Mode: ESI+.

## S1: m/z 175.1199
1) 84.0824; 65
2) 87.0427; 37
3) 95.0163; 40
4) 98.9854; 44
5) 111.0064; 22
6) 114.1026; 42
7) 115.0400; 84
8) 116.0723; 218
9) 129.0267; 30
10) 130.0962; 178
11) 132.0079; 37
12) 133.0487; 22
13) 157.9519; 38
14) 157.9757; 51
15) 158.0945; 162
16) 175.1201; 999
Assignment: [M+H]+ of C6H14N4O2; a weak lead is Arginine, NC(N)=NCCCC(N)C(=O)O or something close to it. tR 1.8 min.

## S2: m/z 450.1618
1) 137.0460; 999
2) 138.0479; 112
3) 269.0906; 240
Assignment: No confident match or formula. tR 0.8 min.

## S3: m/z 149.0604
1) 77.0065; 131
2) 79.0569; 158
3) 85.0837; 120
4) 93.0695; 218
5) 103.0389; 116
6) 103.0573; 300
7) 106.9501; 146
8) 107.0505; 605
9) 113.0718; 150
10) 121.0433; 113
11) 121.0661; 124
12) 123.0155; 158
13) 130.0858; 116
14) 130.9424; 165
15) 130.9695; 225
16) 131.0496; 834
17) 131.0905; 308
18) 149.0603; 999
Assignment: Likely formula C9H8O2 ([M+H]+, ion C9H9O2+). tR 2.0 min.

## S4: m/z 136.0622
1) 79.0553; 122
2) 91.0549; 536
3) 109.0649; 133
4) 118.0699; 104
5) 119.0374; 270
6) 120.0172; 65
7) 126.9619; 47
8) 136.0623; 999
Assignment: Best ion formula, uncertain: C5H6N5+. The call may need more than this one scan. tR 3.0 min.

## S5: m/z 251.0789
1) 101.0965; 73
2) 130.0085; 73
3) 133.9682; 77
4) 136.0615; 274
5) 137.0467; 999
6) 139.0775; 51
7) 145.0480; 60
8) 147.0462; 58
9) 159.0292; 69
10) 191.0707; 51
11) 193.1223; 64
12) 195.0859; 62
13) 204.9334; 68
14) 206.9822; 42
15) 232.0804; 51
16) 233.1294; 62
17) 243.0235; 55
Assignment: Best ion formula, uncertain: C10H11N4O4+. This scan alone may not settle the call. Confidence 0.69. tR 2.4 min.
Assigned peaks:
137.0467 C5H5N4O+

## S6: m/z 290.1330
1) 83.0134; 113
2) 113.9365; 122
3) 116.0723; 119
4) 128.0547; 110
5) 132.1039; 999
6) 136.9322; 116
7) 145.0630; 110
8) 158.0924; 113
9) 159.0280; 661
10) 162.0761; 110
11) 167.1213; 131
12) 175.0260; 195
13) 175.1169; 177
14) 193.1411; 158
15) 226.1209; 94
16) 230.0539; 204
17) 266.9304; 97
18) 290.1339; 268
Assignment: Neutral losses: C5H8O4 to 158.0924. By mass alone: 83.0134 C4H3O2+. tR 0.9 min.

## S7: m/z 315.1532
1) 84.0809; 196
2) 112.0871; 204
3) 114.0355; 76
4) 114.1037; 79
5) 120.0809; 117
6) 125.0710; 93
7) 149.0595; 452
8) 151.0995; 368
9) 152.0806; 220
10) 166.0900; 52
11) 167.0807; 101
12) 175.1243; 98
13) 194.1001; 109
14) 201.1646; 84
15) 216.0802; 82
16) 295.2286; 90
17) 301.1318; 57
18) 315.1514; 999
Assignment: By mass alone: 120.0809 C8H10N+, 112.0871 C5H10N3+, 84.0809 C5H10N+. Often a marker: 120.0809 (phenylalanine immonium), 84.0809 (lysine or pipecolate immonium); isomers are possible. tR 1.7 min.

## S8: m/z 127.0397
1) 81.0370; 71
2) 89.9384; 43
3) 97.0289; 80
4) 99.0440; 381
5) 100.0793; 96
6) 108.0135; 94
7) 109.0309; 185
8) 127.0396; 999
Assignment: Best ion formula, uncertain: C6H7O3+. Possibly formed in the source. tR 1.2 min.

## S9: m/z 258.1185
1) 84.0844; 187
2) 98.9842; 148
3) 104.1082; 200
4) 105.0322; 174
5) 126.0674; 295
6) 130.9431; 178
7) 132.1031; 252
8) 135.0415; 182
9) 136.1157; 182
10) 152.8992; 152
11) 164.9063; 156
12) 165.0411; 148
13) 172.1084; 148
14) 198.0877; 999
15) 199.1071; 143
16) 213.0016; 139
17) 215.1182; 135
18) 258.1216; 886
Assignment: By mass alone: 172.1084 C7H14N3O2+, 132.1031 C6H14NO2+, 104.1082 C5H14NO+. Often a marker: 104.1082 (choline); isomers are possible. tR 0.8 min.

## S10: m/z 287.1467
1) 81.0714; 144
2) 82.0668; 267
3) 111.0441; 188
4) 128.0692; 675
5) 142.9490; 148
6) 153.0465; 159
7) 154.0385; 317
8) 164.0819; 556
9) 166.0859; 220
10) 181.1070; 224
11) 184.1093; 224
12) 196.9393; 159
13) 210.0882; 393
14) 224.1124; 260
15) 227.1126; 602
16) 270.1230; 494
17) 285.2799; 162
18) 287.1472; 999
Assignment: Neutral losses: NH3 to 270.1230. tR 1.8 min.

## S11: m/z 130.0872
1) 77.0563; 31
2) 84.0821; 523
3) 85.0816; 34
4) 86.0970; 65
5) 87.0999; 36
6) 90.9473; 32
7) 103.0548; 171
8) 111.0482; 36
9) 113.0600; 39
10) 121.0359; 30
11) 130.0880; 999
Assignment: Neutral losses: CO2 to 86.0970, CH2O2 to 84.0821. By mass alone: 86.0970 C5H12N+, 84.0821 C5H10N+. Often a marker: 84.0821 (lysine or pipecolate immonium); isomers are possible. tR 1.3 min.

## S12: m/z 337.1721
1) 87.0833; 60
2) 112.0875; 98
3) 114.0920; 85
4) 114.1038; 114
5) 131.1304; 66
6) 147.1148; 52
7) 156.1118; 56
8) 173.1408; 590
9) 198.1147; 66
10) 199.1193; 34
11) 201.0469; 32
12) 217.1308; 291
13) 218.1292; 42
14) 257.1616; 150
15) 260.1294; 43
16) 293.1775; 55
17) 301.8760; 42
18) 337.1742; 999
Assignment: By mass alone: 173.1408 C7H17N4O+, 131.1304 C5H15N4+, 112.0875 C5H10N3+. Ranked ion formulas (unconfirmed): C12H25N4O7+ (score 0.11, explains 66%). tR 1.4 min.

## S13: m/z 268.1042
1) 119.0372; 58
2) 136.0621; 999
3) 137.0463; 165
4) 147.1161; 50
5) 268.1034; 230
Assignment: [M+H]+ of C10H13N5O4; a weak lead is Adenosine, Nc1ncnc2c1ncn2C1OC(CO)C(O)C1O or something close to it. Class: Purine nucleosides. This scan alone may not settle the call. Confidence 0.51. tR 1.3 min.
Possible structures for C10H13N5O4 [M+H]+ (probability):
Adenosine, Nc1ncnc2c1ncn2C1OC(CO)C(O)C1O, p=17%
2-(hydroxymethyl)-5-(2-imino-1H-purin-9-yl)oxolane-3,4-diol, N=c1nc2c(c[nH]1)ncn2C1OC(CO)C(O)C1O, p=3%
2-(6-aminopurin-9-yl)-2-(hydroxymethyl)oxolane-3,4-diol, Nc1ncnc2c1ncn2C1(CO)OCC(O)C1O, p=3%
other, p=77%
Assigned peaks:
136.0621 C5H6N5+
137.0463 C5H5N4O+
268.1034 C10H14N5O4+ precursor

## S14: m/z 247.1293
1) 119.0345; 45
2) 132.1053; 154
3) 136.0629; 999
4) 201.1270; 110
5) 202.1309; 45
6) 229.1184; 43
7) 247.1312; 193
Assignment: The ion is C10H19N2O5+. This scan alone may not settle the call. tR 2.9 min.

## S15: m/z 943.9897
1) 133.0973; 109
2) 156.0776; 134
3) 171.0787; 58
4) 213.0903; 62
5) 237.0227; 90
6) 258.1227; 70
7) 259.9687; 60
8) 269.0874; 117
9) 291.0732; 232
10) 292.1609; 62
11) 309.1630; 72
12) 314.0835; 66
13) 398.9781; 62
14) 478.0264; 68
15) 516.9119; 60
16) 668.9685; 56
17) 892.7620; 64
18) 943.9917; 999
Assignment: By mass alone: 156.0776 C6H10N3O2+, 133.0973 C5H13N2O2+. tR 0.9 min.

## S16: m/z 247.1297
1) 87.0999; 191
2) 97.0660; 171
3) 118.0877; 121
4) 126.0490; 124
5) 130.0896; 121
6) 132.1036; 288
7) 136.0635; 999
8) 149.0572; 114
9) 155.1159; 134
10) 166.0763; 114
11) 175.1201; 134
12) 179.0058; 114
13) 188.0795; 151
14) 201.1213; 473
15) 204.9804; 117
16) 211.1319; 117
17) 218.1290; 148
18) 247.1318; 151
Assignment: Neutral losses: C5H7NO3 to 118.0877. By mass alone: 132.1036 C6H14NO2+, 118.0877 C5H12NO2+, 97.0660 C6H9O+. tR 2.1 min.

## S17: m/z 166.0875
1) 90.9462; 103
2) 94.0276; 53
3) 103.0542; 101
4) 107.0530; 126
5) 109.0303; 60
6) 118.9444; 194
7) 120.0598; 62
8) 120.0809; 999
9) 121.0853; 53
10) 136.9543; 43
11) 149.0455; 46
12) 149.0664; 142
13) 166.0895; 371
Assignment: By mass alone: 120.0809 C8H10N+, 103.0542 C8H7+. Often a marker: 120.0809 (phenylalanine immonium); isomers are possible. tR 2.6 min.

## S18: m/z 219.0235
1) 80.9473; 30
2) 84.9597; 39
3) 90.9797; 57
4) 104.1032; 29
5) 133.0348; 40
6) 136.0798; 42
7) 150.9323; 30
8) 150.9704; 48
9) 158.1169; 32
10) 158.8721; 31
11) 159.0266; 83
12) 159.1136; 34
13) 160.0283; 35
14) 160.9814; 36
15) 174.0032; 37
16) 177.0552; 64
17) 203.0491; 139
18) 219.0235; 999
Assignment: Neutral losses: CH3NO to 174.0032. tR 0.3 min.

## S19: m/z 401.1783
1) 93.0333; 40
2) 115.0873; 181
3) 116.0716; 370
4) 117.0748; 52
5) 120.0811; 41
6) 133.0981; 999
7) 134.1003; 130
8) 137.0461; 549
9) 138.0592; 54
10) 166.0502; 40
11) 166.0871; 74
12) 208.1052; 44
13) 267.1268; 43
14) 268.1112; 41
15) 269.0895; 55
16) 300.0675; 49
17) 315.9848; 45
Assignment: By mass alone: 133.0981 C5H13N2O2+, 116.0716 C5H10NO2+, 115.0873 C5H11N2O+. tR 1.1 min.

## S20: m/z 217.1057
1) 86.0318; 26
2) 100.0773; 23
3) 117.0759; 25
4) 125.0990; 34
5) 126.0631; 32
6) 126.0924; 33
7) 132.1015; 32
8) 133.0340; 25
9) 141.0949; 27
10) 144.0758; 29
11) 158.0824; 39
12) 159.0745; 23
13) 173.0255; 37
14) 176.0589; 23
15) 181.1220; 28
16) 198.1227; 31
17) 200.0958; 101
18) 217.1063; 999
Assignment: By mass alone: 158.0824 C7H12NO3+, 126.0924 C7H12NO+. tR 3.0 min.

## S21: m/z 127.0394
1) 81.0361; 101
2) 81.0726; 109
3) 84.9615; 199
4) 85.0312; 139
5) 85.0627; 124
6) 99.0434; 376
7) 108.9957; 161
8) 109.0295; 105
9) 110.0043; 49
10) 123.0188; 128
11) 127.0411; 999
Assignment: Best ion formula, uncertain: C6H7O3+. The call may need more than this one scan. tR 2.7 min.

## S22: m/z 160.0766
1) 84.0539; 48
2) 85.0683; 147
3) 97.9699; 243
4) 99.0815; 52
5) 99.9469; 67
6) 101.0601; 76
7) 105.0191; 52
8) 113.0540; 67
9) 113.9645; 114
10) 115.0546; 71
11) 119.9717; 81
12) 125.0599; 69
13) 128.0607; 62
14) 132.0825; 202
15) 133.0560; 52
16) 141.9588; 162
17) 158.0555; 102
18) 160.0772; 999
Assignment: Best ion formula, uncertain: C10H10NO+. Possibly formed in the source. tR 3.0 min.

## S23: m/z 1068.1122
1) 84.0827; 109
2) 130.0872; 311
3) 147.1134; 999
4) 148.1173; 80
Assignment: By mass alone: 147.1134 C6H15N2O2+, 130.0872 C6H12NO2+. tR 1.5 min.

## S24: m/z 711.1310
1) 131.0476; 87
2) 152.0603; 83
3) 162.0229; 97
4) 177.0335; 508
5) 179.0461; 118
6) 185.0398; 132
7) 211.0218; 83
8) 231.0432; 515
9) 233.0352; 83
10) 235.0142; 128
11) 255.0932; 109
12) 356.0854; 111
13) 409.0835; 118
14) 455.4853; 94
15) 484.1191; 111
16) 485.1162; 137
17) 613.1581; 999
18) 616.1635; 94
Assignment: Neutral losses: H3PO4 to 613.1581. tR 0.7 min.

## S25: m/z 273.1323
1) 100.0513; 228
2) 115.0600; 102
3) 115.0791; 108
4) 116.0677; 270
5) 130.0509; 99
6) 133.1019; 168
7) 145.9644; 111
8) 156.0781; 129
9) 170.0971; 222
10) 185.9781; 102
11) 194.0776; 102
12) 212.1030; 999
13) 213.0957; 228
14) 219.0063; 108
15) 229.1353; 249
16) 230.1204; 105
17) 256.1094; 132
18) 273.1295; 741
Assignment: By mass alone: 133.1019 C10H13+, 100.0513 C3H6N3O+. tR 1.2 min.

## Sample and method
Sample origin: Mus musculus
MS platform: maXis 4G
Preparation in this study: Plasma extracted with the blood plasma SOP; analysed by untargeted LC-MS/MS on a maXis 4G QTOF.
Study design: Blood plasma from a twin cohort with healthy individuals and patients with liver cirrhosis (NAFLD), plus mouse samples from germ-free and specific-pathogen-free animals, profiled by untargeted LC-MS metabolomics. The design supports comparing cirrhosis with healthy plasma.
This injection: group: germ-free mouse
Title: Nobel twin study blood plasma
Accession: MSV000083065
